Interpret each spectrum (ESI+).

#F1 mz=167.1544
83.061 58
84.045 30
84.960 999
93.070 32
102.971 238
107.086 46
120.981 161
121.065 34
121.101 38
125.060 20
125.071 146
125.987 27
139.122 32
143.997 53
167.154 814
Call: Ion formula probably C10H19N2+. The call may need more than this one scan. Some main peaks are unassigned, so the spectrum may be mixed. Eluted at 45 s.

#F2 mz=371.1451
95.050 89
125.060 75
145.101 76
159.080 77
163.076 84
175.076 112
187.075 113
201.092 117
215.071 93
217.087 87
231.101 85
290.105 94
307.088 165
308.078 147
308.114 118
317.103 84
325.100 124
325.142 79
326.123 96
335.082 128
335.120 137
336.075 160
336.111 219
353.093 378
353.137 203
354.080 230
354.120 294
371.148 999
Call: Ion formula probably C16H23N2O8+. This ion alone may not settle the call. Confidence 0.80. Eluted at 58 s.
Annotated peaks: m/z 95.050 C6H7O+; m/z 125.060 C7H9O2+; m/z 159.080 C11H11O+; m/z 163.076 C10H11O2+; m/z 175.076 C11H11O2+; m/z 187.075 C12H11O2+; m/z 201.092 C13H13O2+; m/z 215.071 C13H11O3+; m/z 217.087 C13H13O3+; m/z 308.078 C14H14NO7+ (loss of C2H9NO); m/z 308.114 C15H18NO6+ (loss of CH5NO2); m/z 325.142 C15H21N2O6+ (loss of CH2O2); m/z 354.120 C16H20NO8+ (loss of NH3); m/z 371.148 C16H23N2O8+ (precursor)

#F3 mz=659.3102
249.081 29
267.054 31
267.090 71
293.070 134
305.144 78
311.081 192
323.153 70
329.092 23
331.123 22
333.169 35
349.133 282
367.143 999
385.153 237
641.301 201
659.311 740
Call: Losses from the precursor: H2O to 641.301. Ranked ion formulas (unconfirmed): C33H47N4O8S+ 0.11. Eluted at 553 s.

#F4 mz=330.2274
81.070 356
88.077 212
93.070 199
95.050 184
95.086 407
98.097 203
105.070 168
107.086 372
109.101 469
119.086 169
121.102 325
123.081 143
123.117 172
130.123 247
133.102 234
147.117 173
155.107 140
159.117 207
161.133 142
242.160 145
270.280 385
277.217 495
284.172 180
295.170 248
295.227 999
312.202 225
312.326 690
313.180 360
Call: Composition C17H32NO5+; not identified further. Confidence 0.97. Eluted at 596 s.
Annotated peaks: m/z 81.070 C6H9+; m/z 88.077 C4H10NO+; m/z 93.070 C7H9+; m/z 95.050 C6H7O+; m/z 95.086 C7H11+; m/z 98.097 C6H12N+; m/z 105.070 C8H9+; m/z 107.086 C8H11+; m/z 109.101 C8H13+; m/z 119.086 C9H11+; m/z 121.102 C9H13+; m/z 123.081 C8H11O+; m/z 123.117 C9H15+; m/z 130.123 C7H16NO+; m/z 133.102 C10H13+; m/z 147.117 C11H15+; m/z 155.107 C9H15O2+; m/z 159.117 C12H15+; m/z 161.133 C12H17+

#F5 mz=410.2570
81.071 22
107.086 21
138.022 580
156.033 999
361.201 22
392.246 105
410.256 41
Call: Likely formula C19H39NO6S ([M+H]+, ion C19H40NO6S+). Confidence 0.80. Eluted at 612 s.
Annotated peaks: m/z 138.022 C3H8NO3S+; m/z 156.033 C3H10NO4S+; m/z 410.256 C19H40NO6S+ (precursor)

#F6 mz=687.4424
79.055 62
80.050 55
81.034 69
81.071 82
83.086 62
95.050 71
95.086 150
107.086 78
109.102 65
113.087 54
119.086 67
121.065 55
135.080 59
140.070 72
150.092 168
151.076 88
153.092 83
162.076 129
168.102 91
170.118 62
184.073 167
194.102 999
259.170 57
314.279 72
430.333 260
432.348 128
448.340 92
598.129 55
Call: Fragments with one fitting formula: 170.118 C9H16NO2+, 153.092 C9H13O2+, 150.092 C9H12NO+, 121.065 C8H9O+, 119.086 C9H11+, 109.102 C8H13+, 107.086 C8H11+, 95.086 C7H11+, 95.050 C6H7O+, 83.086 C6H11+, 81.071 C6H9+, 81.034 C5H5O+, 80.050 C5H6N+, 79.055 C6H7+. Ranked ion formulas (unconfirmed): C35H63N2O11+ 0.42. Eluted at 614 s.

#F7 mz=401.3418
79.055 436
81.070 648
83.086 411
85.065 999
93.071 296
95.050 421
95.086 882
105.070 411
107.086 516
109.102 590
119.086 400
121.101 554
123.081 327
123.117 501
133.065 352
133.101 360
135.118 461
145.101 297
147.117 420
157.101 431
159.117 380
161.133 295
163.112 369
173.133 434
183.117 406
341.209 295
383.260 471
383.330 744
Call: Likely formula C27H44O2 ([M+H]+, ion C27H45O2+). Confidence 0.88. Eluted at 646 s.
Annotated peaks: m/z 79.055 C6H7+; m/z 81.070 C6H9+; m/z 83.086 C6H11+; m/z 85.065 C5H9O+; m/z 93.071 C7H9+; m/z 95.050 C6H7O+; m/z 95.086 C7H11+; m/z 105.070 C8H9+; m/z 107.086 C8H11+; m/z 109.102 C8H13+; m/z 119.086 C9H11+; m/z 121.101 C9H13+; m/z 123.081 C8H11O+; m/z 123.117 C9H15+; m/z 133.065 C9H9O+; m/z 133.101 C10H13+; m/z 135.118 C10H15+; m/z 147.117 C11H15+; m/z 157.101 C12H13+; m/z 159.117 C12H15+; m/z 161.133 C12H17+; m/z 163.112 C11H15O+; m/z 173.133 C13H17+; m/z 183.117 C14H15+
Chance of each structure for C27H44O2 [M+H]+: alfacalcidol, C=C1C(=CC=C2CCCC3(C)C2CCC3C(C)CCCC(C)C)CC(O)CC1O 0.39; Calcidiol, C=C1CCC(O)CC1=CC=C1CCCC2(C)C1CCC2C(C)CCCC(C)(C)O 0.11; 7-Oxocholesterol, CC(C)CCCC(C)C1CCC2C3C(=O)C=C4CC(O)CCC4(C)C3CCC12C 0.09; cholesta-5,7-dien-3beta,25-diol, CC(CCCC(C)(C)O)C1CCC2C3=CC=C4CC(O)CCC4(C)C3CCC21C 0.05; something else 0.36

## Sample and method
Source given for the study: environmental samples
MS platform: Q Exactive
Preparation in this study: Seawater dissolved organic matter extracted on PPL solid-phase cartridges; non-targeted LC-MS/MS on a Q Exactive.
Extract: PPL solid-phase extraction
Material: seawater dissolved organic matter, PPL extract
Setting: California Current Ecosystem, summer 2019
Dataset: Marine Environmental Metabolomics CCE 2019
